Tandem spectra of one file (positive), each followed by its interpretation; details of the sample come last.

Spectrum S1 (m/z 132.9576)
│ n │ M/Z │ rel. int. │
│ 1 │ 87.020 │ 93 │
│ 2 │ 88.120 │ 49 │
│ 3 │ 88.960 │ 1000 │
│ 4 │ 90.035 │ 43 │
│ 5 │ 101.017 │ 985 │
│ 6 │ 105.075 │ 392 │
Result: Reads as inorganic or metal-containing ion. This scan alone may not settle the call. It comes off at 689 s.

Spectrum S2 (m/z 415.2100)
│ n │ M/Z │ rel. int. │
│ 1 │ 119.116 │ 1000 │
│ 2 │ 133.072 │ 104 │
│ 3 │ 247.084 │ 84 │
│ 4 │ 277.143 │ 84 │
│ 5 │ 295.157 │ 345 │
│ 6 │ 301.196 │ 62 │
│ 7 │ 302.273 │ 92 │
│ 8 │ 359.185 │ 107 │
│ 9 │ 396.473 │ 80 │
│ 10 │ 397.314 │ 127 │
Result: Ion formula probably C24H31O6+. This scan alone may not settle the call. Some main peaks are unassigned, so the spectrum may be mixed. It comes off at 696 s.

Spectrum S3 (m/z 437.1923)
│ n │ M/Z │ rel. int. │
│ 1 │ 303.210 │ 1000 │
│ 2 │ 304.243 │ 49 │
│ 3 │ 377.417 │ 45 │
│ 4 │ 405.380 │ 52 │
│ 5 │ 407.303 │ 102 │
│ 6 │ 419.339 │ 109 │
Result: Ion formula probably C24H30NaO6+. This ion alone may not settle the call. It comes off at 692 s.

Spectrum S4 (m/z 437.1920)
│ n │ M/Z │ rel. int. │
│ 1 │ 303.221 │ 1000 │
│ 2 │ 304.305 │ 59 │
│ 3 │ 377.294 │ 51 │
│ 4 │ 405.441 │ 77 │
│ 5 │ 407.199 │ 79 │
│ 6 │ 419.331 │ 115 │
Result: Ion formula probably C24H30NaO6+. This ion alone may not settle the call. Some main peaks are unassigned, so the spectrum may be mixed. It comes off at 694 s.

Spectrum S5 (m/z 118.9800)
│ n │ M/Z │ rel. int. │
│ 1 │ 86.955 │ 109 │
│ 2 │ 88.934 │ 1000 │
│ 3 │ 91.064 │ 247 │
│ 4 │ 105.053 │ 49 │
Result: Reads as inorganic or metal-containing ion. This scan alone may not settle the call. It comes off at 690 s.

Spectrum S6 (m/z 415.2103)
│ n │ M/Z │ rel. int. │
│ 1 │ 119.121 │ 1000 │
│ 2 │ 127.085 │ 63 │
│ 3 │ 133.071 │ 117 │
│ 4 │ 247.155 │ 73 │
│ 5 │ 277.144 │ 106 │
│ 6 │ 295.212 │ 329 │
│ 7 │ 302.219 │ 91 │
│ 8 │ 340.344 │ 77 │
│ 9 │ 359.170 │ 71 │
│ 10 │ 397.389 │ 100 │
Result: Ion formula probably C24H31O6+. This scan alone may not settle the call. Some main peaks are unassigned, so the spectrum may be mixed. It comes off at 691 s.

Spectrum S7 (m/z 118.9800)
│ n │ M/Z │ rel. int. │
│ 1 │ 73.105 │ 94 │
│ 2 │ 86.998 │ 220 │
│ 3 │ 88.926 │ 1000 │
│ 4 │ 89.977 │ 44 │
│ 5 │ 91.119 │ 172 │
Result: Reads as inorganic or metal-containing ion. It comes off at 697 s.

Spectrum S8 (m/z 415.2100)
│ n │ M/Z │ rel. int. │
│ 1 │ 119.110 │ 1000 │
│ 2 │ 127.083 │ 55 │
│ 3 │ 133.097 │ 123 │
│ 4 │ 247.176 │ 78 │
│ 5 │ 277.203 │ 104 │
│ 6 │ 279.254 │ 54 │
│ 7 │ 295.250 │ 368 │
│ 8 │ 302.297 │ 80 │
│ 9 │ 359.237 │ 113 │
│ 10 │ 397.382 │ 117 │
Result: Ion formula probably C24H31O6+. This scan alone may not settle the call. Some main peaks are unassigned, so the spectrum may be mixed. It comes off at 695 s.

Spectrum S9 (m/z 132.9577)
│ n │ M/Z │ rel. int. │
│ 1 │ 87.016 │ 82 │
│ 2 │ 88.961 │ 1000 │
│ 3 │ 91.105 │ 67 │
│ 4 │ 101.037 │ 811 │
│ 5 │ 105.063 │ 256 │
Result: Reads as inorganic or metal-containing ion. This scan alone may not settle the call. It comes off at 693 s.

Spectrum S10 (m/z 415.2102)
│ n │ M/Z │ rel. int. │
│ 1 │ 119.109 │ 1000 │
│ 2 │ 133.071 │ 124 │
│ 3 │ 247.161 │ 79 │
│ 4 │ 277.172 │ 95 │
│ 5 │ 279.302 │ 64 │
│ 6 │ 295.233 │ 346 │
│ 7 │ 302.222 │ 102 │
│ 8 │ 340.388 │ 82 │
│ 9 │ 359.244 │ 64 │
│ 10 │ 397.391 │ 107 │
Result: Ion formula probably C24H31O6+. This scan alone may not settle the call. Some main peaks are unassigned, so the spectrum may be mixed. It comes off at 691 s.

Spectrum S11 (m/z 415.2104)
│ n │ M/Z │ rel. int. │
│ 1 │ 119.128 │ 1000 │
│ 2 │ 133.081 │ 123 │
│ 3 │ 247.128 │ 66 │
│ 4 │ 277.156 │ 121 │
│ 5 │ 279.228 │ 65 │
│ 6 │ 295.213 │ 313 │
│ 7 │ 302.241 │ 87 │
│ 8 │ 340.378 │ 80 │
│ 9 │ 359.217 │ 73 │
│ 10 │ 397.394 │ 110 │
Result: Ion formula probably C24H31O6+. This scan alone may not settle the call. Some main peaks are unassigned, so the spectrum may be mixed. It comes off at 692 s.

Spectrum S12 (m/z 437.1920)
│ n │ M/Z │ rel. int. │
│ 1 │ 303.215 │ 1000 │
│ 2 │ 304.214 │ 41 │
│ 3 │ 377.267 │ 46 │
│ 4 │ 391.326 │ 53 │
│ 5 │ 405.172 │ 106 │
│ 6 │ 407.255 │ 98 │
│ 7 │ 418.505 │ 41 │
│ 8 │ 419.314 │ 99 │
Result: Ion formula probably C24H30NaO6+. This ion alone may not settle the call. Some main peaks are unassigned, so the spectrum may be mixed. It comes off at 696 s.

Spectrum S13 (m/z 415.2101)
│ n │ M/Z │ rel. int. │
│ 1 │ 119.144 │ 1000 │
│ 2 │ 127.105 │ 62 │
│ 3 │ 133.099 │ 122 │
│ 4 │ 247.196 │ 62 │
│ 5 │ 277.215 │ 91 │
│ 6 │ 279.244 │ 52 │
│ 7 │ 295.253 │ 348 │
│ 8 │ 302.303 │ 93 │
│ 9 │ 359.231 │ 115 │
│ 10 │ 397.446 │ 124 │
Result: Ion formula probably C24H31O6+. This scan alone may not settle the call. Some main peaks are unassigned, so the spectrum may be mixed. It comes off at 697 s.

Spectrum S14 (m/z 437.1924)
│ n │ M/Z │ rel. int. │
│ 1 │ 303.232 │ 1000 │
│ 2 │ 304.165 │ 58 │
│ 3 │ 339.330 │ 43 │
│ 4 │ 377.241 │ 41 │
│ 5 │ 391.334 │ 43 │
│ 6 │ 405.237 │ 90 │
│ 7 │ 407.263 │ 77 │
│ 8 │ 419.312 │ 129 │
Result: Ion formula probably C24H30NaO6+. This ion alone may not settle the call. Some main peaks are unassigned, so the spectrum may be mixed. It comes off at 693 s.

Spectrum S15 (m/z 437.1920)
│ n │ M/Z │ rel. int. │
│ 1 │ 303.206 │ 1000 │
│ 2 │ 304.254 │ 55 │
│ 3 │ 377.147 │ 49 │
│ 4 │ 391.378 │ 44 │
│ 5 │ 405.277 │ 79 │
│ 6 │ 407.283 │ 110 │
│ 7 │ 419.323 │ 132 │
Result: Ion formula probably C24H30NaO6+. This ion alone may not settle the call. It comes off at 696 s.

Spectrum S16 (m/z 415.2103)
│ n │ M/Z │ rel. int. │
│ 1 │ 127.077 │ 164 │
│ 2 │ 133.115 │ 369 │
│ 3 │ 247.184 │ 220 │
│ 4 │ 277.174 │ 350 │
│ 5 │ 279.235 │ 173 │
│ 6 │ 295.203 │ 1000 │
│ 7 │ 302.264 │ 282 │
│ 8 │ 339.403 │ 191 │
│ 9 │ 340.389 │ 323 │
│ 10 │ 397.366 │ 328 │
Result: Ion formula probably C24H31O6+. This scan alone may not settle the call. Some main peaks are unassigned, so the spectrum may be mixed. It comes off at 689 s.

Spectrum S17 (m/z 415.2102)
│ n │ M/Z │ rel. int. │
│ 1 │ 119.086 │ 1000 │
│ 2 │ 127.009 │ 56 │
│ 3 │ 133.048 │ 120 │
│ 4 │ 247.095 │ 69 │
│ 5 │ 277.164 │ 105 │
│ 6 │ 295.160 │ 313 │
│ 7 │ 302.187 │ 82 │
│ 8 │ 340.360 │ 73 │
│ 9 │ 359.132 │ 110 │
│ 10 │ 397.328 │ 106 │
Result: Ion formula probably C24H31O6+. This scan alone may not settle the call. It comes off at 694 s.

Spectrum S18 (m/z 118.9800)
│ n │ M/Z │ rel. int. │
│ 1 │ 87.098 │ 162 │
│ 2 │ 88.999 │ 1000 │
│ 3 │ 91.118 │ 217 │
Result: Reads as inorganic or metal-containing ion. This scan alone may not settle the call. It comes off at 695 s.

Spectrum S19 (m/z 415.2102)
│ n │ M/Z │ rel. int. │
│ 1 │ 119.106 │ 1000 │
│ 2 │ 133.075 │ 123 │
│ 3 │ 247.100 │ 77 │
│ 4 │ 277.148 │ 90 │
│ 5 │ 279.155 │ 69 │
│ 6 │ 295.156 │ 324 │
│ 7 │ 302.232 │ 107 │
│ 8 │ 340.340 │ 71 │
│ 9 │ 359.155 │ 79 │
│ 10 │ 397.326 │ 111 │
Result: Ion formula probably C24H31O6+. This scan alone may not settle the call. It comes off at 693 s.

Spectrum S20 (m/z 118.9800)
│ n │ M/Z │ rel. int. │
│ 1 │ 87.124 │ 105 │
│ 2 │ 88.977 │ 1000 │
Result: Reads as inorganic or metal-containing ion. It comes off at 696 s.

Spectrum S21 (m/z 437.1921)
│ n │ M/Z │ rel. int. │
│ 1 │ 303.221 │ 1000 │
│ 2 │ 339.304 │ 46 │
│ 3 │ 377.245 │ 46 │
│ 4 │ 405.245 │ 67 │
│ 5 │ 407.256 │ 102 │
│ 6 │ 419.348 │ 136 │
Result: Ion formula probably C24H30NaO6+. This ion alone may not settle the call. Some main peaks are unassigned, so the spectrum may be mixed. It comes off at 695 s.

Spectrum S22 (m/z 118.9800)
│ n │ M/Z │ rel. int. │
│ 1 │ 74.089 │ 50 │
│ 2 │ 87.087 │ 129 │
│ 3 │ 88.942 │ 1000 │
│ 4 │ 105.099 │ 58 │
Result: Reads as inorganic or metal-containing ion. This scan alone may not settle the call. It comes off at 688 s.

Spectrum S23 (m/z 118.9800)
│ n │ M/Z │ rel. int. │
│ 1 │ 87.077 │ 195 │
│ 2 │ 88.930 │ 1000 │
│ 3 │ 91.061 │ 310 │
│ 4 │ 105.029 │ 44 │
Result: Reads as inorganic or metal-containing ion. This scan alone may not settle the call. It comes off at 694 s.

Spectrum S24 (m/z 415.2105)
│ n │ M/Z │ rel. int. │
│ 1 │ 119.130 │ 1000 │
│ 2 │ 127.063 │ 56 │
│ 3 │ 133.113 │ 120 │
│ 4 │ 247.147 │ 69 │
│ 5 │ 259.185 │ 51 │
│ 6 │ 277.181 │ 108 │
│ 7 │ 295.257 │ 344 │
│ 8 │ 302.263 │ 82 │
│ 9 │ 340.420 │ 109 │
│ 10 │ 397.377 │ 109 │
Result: Ion formula probably C24H31O6+. This scan alone may not settle the call. Some main peaks are unassigned, so the spectrum may be mixed. It comes off at 688 s.

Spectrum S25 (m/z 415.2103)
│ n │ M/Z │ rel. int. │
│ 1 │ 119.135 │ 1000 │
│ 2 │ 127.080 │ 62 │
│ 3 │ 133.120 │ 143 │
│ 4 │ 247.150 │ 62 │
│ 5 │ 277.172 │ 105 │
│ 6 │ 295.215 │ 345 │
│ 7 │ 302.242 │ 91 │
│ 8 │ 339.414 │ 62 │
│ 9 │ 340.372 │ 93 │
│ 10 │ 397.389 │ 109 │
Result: Ion formula probably C24H31O6+. This scan alone may not settle the call. Some main peaks are unassigned, so the spectrum may be mixed. It comes off at 690 s.

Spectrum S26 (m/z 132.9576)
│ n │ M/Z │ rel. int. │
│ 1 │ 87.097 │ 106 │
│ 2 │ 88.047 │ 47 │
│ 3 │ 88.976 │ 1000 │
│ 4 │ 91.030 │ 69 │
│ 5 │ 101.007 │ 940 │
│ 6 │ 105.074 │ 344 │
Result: Reads as inorganic or metal-containing ion. This scan alone may not settle the call. It comes off at 694 s.

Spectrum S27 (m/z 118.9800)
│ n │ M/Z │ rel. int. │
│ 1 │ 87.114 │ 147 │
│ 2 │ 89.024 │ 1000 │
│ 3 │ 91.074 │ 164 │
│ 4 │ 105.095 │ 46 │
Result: Reads as inorganic or metal-containing ion. This scan alone may not settle the call. It comes off at 692 s.

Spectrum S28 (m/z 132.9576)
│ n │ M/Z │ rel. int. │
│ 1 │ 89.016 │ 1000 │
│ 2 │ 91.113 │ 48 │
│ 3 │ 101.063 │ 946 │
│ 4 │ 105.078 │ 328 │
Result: Reads as inorganic or metal-containing ion. This scan alone may not settle the call. It comes off at 693 s.

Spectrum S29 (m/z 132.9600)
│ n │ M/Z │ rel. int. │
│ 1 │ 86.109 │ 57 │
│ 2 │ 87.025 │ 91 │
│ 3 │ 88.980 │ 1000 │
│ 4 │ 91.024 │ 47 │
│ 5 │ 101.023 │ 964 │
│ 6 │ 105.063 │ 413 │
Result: Reads as inorganic or metal-containing ion. This scan alone may not settle the call. It comes off at 691 s.

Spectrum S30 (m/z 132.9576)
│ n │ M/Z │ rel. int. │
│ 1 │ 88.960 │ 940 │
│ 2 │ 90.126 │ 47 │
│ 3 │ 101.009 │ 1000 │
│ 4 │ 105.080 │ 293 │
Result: Reads as inorganic or metal-containing ion. This scan alone may not settle the call. It comes off at 696 s.

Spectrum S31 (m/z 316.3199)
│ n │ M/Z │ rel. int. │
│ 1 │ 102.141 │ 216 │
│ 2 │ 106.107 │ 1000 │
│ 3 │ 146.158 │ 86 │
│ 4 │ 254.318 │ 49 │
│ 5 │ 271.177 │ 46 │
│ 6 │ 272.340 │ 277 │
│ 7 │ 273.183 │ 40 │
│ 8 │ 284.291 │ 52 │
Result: Ion formula probably C19H42NO2+. This scan alone may not settle the call. Some main peaks are unassigned, so the spectrum may be mixed. It comes off at 688 s.

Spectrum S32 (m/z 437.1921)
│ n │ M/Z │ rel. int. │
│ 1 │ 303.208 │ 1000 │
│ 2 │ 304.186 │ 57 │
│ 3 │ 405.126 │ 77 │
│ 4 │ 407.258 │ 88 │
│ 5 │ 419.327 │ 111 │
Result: Ion formula probably C24H30NaO6+. This ion alone may not settle the call. It comes off at 689 s.

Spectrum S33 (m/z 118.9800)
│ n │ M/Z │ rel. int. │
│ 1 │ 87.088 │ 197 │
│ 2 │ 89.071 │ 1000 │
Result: Reads as inorganic or metal-containing ion. This scan alone may not settle the call. It comes off at 693 s.

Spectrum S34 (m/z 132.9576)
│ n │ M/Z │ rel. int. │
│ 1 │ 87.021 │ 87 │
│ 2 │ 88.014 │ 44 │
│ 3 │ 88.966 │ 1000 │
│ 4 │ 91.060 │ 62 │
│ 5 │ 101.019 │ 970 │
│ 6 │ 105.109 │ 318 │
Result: Reads as inorganic or metal-containing ion. This scan alone may not settle the call. It comes off at 692 s.

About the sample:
Species: Homo sapiens
MS platform: LTQ Orbitrap Velos (Thermo Scientific)
Sample: material: maternal plasma
Study: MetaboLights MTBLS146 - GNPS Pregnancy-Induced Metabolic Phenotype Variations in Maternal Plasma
Tags: Homo sapiens
Repository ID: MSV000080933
